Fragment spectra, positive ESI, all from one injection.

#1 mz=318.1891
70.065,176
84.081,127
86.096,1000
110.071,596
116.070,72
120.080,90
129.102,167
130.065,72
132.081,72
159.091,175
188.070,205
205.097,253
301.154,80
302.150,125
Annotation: Small ions: 132.081 C9H10N+, 130.065 C9H8N+, 129.102 C6H13N2O+, 120.080 C8H10N+, 116.070 C5H10NO2+, 110.071 C5H8N3+, 86.096 C5H12N+, 84.081 C5H10N+, 70.065 C4H8N+. Formula: undetermined. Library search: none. Elutes at 3.3 min.

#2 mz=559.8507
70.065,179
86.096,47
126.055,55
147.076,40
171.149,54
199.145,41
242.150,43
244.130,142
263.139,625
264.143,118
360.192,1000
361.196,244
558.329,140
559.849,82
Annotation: Small ions: 171.149 C9H19N2O+, 126.055 C6H8NO2+, 70.065 C4H8N+. Formula: undetermined. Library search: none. Elutes at 4.0 min.

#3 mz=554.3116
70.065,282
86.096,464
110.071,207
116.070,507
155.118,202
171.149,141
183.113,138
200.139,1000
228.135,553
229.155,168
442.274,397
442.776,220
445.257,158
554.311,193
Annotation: Small ions: 171.149 C9H19N2O+, 155.118 C8H15N2O+, 116.070 C5H10NO2+, 86.096 C5H12N+, 70.065 C4H8N+. Formula: undetermined. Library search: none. Elutes at 6.2 min.

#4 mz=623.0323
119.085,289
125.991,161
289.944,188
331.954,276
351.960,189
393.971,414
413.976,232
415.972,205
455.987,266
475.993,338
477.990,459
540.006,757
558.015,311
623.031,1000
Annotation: Small ions: 119.085 C9H11+. Formula: undetermined. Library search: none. Elutes at 9.8 min.

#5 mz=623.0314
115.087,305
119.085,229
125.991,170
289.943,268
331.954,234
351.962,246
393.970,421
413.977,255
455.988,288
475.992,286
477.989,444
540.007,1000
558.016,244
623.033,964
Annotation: Small ions: 119.085 C9H11+, 115.087 C5H11N2O+. Formula: undetermined. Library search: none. Elutes at 18.2 min.

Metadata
Organism: Burkholderia
Instrument: impact
Time: 24 h
Strain: Burkholderia multivorans CF-2
Extract: solid-phase extraction
Medium: LB
Study: Burkholderia trimethoprim LB
MassIVE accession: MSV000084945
